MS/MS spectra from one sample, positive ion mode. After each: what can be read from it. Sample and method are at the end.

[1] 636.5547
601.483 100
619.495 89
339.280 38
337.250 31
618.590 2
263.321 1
The ion is C39H74NO5+. A better scan would help confirm this. Some main peaks are unassigned, so the spectrum may be mixed. Retention 1342 s.

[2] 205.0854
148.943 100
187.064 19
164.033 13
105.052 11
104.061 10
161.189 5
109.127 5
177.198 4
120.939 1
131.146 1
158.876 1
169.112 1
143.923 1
Best ion formula, uncertain: C12H13O3+. A better scan would help confirm this. Some main peaks are unassigned, so the spectrum may be mixed. Retention 1377 s.

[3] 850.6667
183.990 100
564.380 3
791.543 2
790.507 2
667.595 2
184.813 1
Best ion formula, uncertain: C50H93NO7P+. A better scan would help confirm this. Retention 1371 s.

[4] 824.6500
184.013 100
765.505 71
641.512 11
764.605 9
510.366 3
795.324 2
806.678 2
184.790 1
Likely formula C48H90NO7P ([M+H]+, ion C48H91NO7P+). A better scan would help confirm this. Retention 1359 s.

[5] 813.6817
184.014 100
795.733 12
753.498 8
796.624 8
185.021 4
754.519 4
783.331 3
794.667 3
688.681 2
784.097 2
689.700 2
[M+H]+ of SM 42:2;O2, C47H93N2O6P. A better scan would help confirm this. Retention 1366 s.
Assigned peaks: m/z 185.021 C4H10O6P+

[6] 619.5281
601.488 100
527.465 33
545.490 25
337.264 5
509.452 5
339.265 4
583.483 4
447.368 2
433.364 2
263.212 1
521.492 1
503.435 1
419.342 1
The ion is C39H71O5+. A better scan would help confirm this. Some main peaks are unassigned, so the spectrum may be mixed. Retention 1346 s.

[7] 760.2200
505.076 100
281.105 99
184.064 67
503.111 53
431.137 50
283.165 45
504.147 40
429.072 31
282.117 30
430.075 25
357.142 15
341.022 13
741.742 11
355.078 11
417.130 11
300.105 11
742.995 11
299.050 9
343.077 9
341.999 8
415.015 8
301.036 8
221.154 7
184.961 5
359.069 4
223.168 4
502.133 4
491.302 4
Likely siloxane background ion. A better scan would help confirm this. Retention 1364 s.

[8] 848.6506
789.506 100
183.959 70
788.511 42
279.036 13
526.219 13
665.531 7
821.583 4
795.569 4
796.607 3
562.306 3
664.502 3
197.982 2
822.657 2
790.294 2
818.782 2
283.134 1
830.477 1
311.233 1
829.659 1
Best ion formula, uncertain: C50H91NO7P+. A better scan would help confirm this. Some main peaks are unassigned, so the spectrum may be mixed. Retention 1366 s.

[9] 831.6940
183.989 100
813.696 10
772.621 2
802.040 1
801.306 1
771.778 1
Best ion formula, uncertain: C47H96N2O7P+. A better scan would help confirm this. Retention 1352 s.

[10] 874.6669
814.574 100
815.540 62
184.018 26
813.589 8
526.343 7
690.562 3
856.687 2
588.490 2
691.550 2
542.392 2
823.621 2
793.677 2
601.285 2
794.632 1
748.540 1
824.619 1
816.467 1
Best ion formula, uncertain: C52H93NO7P+. A better scan would help confirm this. Some main peaks are unassigned, so the spectrum may be mixed. Retention 1372 s.

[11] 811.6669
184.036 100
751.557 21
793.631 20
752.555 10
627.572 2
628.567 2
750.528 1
Best ion formula, uncertain: C47H92N2O6P+. A better scan would help confirm this. Retention 1350 s.

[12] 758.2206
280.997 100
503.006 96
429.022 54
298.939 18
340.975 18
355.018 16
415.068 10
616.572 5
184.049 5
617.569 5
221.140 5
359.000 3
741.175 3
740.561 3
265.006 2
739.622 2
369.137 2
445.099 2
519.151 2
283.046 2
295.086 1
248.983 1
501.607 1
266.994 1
Likely siloxane background ion. A better scan would help confirm this. Retention 1364 s.

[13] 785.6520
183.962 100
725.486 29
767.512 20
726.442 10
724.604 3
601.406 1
Best ion formula, uncertain: C45H90N2O6P+. A better scan would help confirm this. Some main peaks are unassigned, so the spectrum may be mixed. Retention 1353 s.

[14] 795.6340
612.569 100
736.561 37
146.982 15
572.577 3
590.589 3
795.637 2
Likely formula C44H89N2O6P ([M+Na]+, ion C44H89N2NaO6P+). Retention 1361 s.
Assigned peaks: m/z 795.637 precursor; m/z 736.561 C41H80NNaO6P+ (C3H9N lost); m/z 146.982 C2H5NaO4P+

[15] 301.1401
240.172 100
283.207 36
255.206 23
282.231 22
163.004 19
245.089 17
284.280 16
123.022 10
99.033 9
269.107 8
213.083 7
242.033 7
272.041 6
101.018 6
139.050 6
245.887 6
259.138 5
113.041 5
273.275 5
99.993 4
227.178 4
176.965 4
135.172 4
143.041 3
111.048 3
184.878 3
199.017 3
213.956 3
The ion is C16H22NaO4+. Another ion of the same compound would help confirm this. Retention 1374 s.

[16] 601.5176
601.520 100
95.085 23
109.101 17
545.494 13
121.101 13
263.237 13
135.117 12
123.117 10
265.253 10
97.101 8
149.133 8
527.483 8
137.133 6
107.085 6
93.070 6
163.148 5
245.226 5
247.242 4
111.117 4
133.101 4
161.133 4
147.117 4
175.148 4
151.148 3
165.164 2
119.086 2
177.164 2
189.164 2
Best ion formula, uncertain: C39H69O4+. Retention 1342 s.
Assigned peaks: m/z 601.520 precursor; m/z 545.494 C36H65O3+ (C3H4O lost); m/z 527.483 C36H63O2+ (C3H6O2 lost); m/z 265.253 C18H33O+; m/z 263.237 C18H31O+; m/z 247.242 C18H31+; m/z 245.226 C18H29+; m/z 189.164 C14H21+; m/z 177.164 C13H21+; m/z 175.148 C13H19+; m/z 165.164 C12H21+; m/z 163.148 C12H19+; m/z 161.133 C12H17+; m/z 151.148 C11H19+; m/z 149.133 C11H17+; m/z 147.117 C11H15+; m/z 137.133 C10H17+; m/z 135.117 C10H15+; m/z 133.101 C10H13+; m/z 123.117 C9H15+; m/z 121.101 C9H13+; m/z 119.086 C9H11+; m/z 111.117 C8H15+; m/z 109.101 C8H13+; m/z 107.085 C8H11+; m/z 97.101 C7H13+; m/z 95.085 C7H11+; m/z 93.070 C7H9+

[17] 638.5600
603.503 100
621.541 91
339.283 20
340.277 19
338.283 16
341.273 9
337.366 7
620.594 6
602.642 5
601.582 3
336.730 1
Likely inorganic or metal-containing ion. Retention 1347 s.

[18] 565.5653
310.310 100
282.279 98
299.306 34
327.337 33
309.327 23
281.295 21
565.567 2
Likely N-[2-(hexadecanoylamino)ethyl]octadecanamide, CCCCCCCCCCCCCCCCCC(=O)NCCNC(=O)CCCCCCCCCCCCCCC or a close isomer (C36H72N2O2, [M+H]+). Class: Fatty Acyls. Retention 1367 s.
Assigned peaks: m/z 565.567 precursor; m/z 327.337 C20H43N2O+; m/z 310.310 C20H40NO+; m/z 309.327 C20H41N2+; m/z 299.306 C18H39N2O+; m/z 282.279 C18H36NO+; m/z 281.295 C18H37N2+
Chance of each structure for C36H72N2O2 [M+H]+: N-[2-(hexadecanoylamino)ethyl]octadecanamide, CCCCCCCCCCCCCCCCCC(=O)NCCNC(=O)CCCCCCCCCCCCCCC: 0.73; none of these: 0.27

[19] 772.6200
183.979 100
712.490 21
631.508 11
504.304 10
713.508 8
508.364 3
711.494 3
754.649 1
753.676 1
Probably PC O-36:2, C44H86NO7P, as [M+H]+. A better scan would help confirm this. Retention 1362 s.
Assigned peaks: m/z 631.508 C36H72O6P+

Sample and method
MS platform: LTQ Velos ETD
Method: LC-MS/MS lipidomics, positive mode
Run type: pooled QC
Data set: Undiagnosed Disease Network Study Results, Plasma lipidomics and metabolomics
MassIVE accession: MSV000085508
